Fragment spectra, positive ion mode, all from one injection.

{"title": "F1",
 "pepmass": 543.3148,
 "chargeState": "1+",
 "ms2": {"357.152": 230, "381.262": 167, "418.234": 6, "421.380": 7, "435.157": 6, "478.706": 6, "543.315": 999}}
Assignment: Precursor loses C6H10O5 to 381.262. Tentative composition C26H48NaO10+. (p = 0.81). RT 324 s.

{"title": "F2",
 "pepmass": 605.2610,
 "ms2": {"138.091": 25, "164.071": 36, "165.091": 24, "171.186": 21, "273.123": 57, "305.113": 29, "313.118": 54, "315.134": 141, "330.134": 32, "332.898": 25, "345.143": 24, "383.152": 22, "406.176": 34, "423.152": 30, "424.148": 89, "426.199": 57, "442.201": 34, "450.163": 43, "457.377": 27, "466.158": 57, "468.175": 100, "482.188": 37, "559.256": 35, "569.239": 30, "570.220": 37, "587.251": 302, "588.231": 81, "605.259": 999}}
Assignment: Precursor loses H2O to 587.251, CH2O2 to 559.256. Tentative composition C32H37N4O8+. A better scan would help confirm this. (p = 0.68). RT 326 s.

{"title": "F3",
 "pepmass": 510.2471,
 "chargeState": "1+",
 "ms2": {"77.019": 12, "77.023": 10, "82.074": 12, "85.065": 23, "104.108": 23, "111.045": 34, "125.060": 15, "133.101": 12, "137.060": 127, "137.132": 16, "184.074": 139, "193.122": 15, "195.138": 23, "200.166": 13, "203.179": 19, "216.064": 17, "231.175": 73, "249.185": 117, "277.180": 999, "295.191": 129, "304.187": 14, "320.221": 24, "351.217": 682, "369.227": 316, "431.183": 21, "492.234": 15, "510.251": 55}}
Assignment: Tentative formulas, best first: C29H36NO7+ 0.60; C27H37NNaO7+ 0.27. The first would be C29H35NO7 as [M+H]+. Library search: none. RT 328 s.

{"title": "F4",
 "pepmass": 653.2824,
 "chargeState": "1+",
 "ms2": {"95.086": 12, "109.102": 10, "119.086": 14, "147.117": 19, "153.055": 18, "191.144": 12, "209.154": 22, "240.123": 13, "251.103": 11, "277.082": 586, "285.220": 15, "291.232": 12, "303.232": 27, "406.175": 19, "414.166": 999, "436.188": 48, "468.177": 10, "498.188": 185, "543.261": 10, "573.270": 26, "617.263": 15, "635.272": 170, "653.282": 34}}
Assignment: Precursor loses H2O to 635.272. Tentative composition C32H45O14+. A better scan would help confirm this. (p = 0.58). RT 329 s.

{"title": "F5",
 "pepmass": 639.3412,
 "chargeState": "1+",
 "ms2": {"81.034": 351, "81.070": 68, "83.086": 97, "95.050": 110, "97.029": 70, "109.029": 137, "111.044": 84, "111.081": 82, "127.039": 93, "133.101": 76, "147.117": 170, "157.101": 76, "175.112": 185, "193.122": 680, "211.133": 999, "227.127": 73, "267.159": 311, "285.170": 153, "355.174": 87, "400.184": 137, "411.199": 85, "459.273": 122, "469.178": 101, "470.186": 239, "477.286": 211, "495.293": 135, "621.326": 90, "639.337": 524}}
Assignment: Low-mass fragments fit 147.117 C11H15+, 127.039 C6H7O3+, 111.081 C7H11O+, 111.044 C6H7O2+, 109.029 C6H5O2+, 95.050 C6H7O+, 83.086 C6H11+, 81.034 C5H5O+. No confident formula. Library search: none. RT 330 s.

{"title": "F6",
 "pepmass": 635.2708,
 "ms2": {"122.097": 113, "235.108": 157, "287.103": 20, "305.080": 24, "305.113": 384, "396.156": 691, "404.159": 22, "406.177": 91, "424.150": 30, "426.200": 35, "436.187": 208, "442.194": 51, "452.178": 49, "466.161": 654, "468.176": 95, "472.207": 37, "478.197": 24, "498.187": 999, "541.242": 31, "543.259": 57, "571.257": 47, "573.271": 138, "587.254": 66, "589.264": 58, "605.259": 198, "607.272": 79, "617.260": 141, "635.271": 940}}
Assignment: Precursor loses H2O to 617.260, CH2O to 605.259. Tentative composition C33H39N4O9+. A better scan would help confirm this. (p = 0.71). RT 336 s.

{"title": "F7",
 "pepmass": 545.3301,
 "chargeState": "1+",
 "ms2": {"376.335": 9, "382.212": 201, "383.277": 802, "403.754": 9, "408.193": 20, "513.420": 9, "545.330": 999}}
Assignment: Precursor loses C6H10O5 to 383.277. No confident formula. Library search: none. RT 336 s.

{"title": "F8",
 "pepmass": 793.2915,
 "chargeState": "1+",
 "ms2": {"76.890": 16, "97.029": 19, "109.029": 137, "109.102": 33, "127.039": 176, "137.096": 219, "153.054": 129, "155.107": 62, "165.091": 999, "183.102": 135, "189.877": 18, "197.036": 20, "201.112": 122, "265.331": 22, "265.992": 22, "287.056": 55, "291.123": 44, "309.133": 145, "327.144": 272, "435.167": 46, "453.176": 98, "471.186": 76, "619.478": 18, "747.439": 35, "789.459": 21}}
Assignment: Low-mass fragments fit 155.107 C9H15O2+, 137.096 C9H13O+, 127.039 C6H7O3+, 109.029 C6H5O2+. No confident formula. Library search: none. RT 337 s.

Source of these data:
Organism or sample type: Picea glauca
Instrument: Orbitrap Fusion
Setting: botanical garden, adult live plants
Material: leaf
Project: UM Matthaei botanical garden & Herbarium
